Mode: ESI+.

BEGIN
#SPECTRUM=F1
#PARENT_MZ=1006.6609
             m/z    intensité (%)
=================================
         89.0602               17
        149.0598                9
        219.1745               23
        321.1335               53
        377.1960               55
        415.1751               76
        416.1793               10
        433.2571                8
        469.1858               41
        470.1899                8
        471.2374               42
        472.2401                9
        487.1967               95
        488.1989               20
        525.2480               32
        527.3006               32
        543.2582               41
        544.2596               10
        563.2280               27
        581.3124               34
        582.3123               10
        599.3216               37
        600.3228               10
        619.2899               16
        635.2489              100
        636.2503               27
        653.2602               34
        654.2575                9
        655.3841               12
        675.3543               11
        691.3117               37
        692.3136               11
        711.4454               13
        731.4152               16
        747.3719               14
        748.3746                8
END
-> Low-mass fragments fit 89.0602 C4H9O2+. Possible markers: 89.0602 (polyethylene glycol unit). No confident formula. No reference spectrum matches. Eluted at 21.7 min.

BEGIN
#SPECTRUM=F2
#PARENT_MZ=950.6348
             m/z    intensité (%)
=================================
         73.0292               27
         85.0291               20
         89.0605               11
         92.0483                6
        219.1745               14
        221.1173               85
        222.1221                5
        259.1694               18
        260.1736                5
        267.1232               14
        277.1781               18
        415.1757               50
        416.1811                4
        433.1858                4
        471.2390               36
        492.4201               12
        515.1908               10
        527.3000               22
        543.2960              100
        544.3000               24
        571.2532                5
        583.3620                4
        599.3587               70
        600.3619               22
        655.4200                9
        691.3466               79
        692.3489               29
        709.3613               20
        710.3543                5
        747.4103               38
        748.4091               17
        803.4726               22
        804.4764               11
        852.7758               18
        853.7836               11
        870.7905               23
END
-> Low-mass fragments fit 89.0605 C4H9O2+, 85.0291 C4H5O2+, 73.0292 C3H5O2+. No confident formula. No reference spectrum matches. Eluted at 21.7 min.

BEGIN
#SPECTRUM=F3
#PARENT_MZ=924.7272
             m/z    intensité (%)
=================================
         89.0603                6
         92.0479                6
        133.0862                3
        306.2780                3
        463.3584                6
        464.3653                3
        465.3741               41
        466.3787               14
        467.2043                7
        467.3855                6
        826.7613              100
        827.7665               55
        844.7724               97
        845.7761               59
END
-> Low-mass fragments fit 89.0603 C4H9O2+. No confident formula. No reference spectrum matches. Eluted at 21.7 min.

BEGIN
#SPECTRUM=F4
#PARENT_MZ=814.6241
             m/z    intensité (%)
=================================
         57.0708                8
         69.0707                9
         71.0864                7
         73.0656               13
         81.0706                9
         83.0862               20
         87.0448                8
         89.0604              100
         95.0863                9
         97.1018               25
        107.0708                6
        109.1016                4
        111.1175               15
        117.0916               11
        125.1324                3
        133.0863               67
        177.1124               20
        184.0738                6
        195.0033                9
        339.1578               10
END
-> Low-mass fragments fit 133.0863 C6H13O3+, 117.0916 C6H13O2+, 111.1175 C8H15+, 107.0708 C4H11O3+, 97.1018 C7H13+, 95.0863 C7H11+, 89.0604 C4H9O2+, 87.0448 C4H7O2+, 83.0862 C6H11+, 81.0706 C6H9+, 73.0656 C4H9O+, 71.0864 C5H11+, 69.0707 C5H9+, 57.0708 C4H9+. Possible markers: 133.0863 (polyethylene glycol unit), 89.0604 (polyethylene glycol unit). No confident formula. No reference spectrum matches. Eluted at 21.7 min.

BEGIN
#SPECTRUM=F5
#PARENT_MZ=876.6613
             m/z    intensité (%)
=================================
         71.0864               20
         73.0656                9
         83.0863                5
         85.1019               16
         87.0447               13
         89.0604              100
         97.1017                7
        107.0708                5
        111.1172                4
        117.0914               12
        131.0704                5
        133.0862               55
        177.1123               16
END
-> Low-mass fragments fit 133.0862 C6H13O3+, 117.0914 C6H13O2+, 97.1017 C7H13+, 89.0604 C4H9O2+, 87.0447 C4H7O2+, 85.1019 C6H13+, 73.0656 C4H9O+, 71.0864 C5H11+. Possible markers: 133.0862 (polyethylene glycol unit), 89.0604 (polyethylene glycol unit). No confident formula. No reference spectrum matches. Eluted at 21.7 min.

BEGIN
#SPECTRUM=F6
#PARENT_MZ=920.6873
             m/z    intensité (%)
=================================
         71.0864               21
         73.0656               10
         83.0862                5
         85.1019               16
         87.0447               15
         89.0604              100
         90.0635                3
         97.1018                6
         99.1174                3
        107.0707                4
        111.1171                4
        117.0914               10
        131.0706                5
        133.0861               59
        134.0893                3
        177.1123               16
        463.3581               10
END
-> Low-mass fragments fit 133.0861 C6H13O3+, 131.0706 C6H11O3+, 117.0914 C6H13O2+, 97.1018 C7H13+, 89.0604 C4H9O2+, 87.0447 C4H7O2+, 85.1019 C6H13+, 73.0656 C4H9O+, 71.0864 C5H11+. Possible markers: 133.0861 (polyethylene glycol unit), 89.0604 (polyethylene glycol unit). No confident formula. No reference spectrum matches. Eluted at 21.7 min.

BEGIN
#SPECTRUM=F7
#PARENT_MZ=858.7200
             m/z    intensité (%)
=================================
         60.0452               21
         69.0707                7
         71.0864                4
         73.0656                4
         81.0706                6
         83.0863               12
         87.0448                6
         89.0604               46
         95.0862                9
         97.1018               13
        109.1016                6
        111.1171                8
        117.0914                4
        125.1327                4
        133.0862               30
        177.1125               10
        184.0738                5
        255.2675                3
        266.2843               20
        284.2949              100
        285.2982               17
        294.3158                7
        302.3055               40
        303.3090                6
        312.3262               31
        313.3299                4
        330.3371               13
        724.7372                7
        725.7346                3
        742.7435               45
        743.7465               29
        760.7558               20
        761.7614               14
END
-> Low-mass fragments fit 133.0862 C6H13O3+, 111.1171 C8H15+, 109.1016 C8H13+, 97.1018 C7H13+, 95.0862 C7H11+, 89.0604 C4H9O2+, 87.0448 C4H7O2+, 83.0863 C6H11+, 81.0706 C6H9+, 69.0707 C5H9+, 60.0452 C2H6NO+. Possible markers: 133.0862 (polyethylene glycol unit), 89.0604 (polyethylene glycol unit). No confident formula. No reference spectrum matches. Eluted at 21.8 min.

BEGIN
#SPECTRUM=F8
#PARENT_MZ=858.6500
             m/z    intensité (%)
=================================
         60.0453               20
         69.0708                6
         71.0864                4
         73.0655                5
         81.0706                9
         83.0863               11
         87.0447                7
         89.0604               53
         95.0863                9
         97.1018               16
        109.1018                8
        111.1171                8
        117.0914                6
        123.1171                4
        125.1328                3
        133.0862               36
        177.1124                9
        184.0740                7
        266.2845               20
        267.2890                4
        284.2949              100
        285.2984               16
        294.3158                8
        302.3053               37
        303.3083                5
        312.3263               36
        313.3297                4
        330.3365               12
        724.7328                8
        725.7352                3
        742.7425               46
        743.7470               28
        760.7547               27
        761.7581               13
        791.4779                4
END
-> Low-mass fragments fit 133.0862 C6H13O3+, 117.0914 C6H13O2+, 111.1171 C8H15+, 109.1018 C8H13+, 97.1018 C7H13+, 95.0863 C7H11+, 89.0604 C4H9O2+, 87.0447 C4H7O2+, 83.0863 C6H11+, 81.0706 C6H9+, 69.0708 C5H9+, 60.0453 C2H6NO+. Possible markers: 133.0862 (polyethylene glycol unit), 89.0604 (polyethylene glycol unit). No confident formula. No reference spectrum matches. Eluted at 21.8 min.

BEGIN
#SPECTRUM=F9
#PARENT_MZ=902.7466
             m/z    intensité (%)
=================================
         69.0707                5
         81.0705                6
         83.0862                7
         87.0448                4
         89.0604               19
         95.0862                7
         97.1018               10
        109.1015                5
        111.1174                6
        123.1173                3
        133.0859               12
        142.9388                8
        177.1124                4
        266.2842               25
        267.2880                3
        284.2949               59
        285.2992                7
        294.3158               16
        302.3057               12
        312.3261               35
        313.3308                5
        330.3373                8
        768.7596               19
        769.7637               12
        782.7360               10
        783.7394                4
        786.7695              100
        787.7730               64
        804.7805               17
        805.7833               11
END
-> Low-mass fragments fit 111.1174 C8H15+, 97.1018 C7H13+, 95.0862 C7H11+, 89.0604 C4H9O2+, 83.0862 C6H11+, 81.0705 C6H9+. Possible markers: 89.0604 (polyethylene glycol unit). No confident formula. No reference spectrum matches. Eluted at 21.8 min.

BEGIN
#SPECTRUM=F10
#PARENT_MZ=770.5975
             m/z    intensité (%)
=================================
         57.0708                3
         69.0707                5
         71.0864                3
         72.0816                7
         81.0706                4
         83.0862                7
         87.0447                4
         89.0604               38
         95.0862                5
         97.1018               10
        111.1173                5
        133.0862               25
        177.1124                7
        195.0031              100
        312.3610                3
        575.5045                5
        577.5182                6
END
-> Low-mass fragments fit 133.0862 C6H13O3+, 111.1173 C8H15+, 97.1018 C7H13+, 95.0862 C7H11+, 89.0604 C4H9O2+, 83.0862 C6H11+, 72.0816 C4H10N+. Possible markers: 133.0862 (polyethylene glycol unit), 89.0604 (polyethylene glycol unit). No confident formula. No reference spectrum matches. Eluted at 21.8 min.

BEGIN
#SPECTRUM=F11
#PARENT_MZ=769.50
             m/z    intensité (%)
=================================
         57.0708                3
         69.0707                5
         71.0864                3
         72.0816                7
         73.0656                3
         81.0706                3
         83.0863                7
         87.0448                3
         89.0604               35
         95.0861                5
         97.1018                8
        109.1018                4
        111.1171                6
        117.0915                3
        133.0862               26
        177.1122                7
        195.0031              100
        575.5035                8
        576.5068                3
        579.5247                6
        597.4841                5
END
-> Low-mass fragments fit 133.0862 C6H13O3+, 111.1171 C8H15+, 97.1018 C7H13+, 89.0604 C4H9O2+, 83.0863 C6H11+, 72.0816 C4H10N+, 69.0707 C5H9+. Possible markers: 133.0862 (polyethylene glycol unit), 89.0604 (polyethylene glycol unit). No confident formula. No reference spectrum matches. Eluted at 21.8 min.

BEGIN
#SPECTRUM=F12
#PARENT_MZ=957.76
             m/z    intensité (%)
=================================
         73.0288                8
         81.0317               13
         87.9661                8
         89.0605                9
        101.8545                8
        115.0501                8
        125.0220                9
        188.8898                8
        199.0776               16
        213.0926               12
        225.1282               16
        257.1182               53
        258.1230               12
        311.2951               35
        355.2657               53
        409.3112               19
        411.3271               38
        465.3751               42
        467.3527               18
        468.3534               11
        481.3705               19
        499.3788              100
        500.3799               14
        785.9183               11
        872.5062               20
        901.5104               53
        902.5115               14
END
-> Low-mass fragments fit 115.0501 C4H7N2O2+, 89.0605 C4H9O2+, 73.0288 C3H5O2+. No confident formula. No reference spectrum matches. Eluted at 21.8 min.

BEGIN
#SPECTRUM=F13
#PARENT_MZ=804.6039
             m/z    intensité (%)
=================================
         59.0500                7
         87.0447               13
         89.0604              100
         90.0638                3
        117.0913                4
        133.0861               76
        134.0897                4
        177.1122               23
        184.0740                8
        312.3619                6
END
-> Low-mass fragments fit 133.0861 C6H13O3+, 89.0604 C4H9O2+, 87.0447 C4H7O2+, 59.0500 C3H7O+. Possible markers: 133.0861 (polyethylene glycol unit), 89.0604 (polyethylene glycol unit). No confident formula. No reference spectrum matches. Eluted at 21.8 min.

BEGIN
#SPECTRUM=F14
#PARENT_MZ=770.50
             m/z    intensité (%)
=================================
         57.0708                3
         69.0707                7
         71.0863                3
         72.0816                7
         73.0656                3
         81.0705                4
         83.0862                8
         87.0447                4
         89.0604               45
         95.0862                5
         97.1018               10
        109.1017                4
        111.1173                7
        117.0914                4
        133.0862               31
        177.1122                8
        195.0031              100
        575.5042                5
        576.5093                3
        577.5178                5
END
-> Low-mass fragments fit 133.0862 C6H13O3+, 111.1173 C8H15+, 97.1018 C7H13+, 89.0604 C4H9O2+, 83.0862 C6H11+, 72.0816 C4H10N+, 69.0707 C5H9+. Possible markers: 133.0862 (polyethylene glycol unit), 89.0604 (polyethylene glycol unit). No confident formula. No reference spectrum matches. Eluted at 21.8 min.

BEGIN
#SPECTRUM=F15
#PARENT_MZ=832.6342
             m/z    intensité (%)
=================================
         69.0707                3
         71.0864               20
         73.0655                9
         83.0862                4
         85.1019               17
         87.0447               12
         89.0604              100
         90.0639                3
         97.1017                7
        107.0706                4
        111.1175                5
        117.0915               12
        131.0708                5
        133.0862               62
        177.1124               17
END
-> Low-mass fragments fit 133.0862 C6H13O3+, 117.0915 C6H13O2+, 97.1017 C7H13+, 89.0604 C4H9O2+, 87.0447 C4H7O2+, 85.1019 C6H13+, 73.0655 C4H9O+, 71.0864 C5H11+. Possible markers: 133.0862 (polyethylene glycol unit), 89.0604 (polyethylene glycol unit). No confident formula. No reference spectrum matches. Eluted at 21.8 min.

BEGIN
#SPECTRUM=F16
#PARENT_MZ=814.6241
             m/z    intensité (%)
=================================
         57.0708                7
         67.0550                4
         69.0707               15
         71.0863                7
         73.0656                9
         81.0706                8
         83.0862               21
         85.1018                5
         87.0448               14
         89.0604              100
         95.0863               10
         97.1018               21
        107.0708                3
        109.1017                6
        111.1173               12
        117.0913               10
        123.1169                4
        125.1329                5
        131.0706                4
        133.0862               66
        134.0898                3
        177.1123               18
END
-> Low-mass fragments fit 133.0862 C6H13O3+, 125.1329 C9H17+, 117.0913 C6H13O2+, 111.1173 C8H15+, 109.1017 C8H13+, 97.1018 C7H13+, 95.0863 C7H11+, 89.0604 C4H9O2+, 87.0448 C4H7O2+, 83.0862 C6H11+, 81.0706 C6H9+, 73.0656 C4H9O+, 71.0863 C5H11+, 69.0707 C5H9+. Possible markers: 133.0862 (polyethylene glycol unit), 89.0604 (polyethylene glycol unit). No confident formula. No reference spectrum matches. Eluted at 21.8 min.

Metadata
Organism: Nostoc punctiforme
MS platform: Q Exactive
Study design: Nostoc punctiforme wild type and a pks2 knockout mutant were grown on nitrogen-replete (BG11) and nitrogen-free (BG110) agar. Colonies and surrounding agar were extracted to compare metabolite profiles between mutant and wild type.
Preparation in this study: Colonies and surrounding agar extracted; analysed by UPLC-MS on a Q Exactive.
Sample metadata: genotype: wild type; strain: ATCC 29133 (PCC 73102)
Study: Nostoc punctiforme ATCC 29133
Accession: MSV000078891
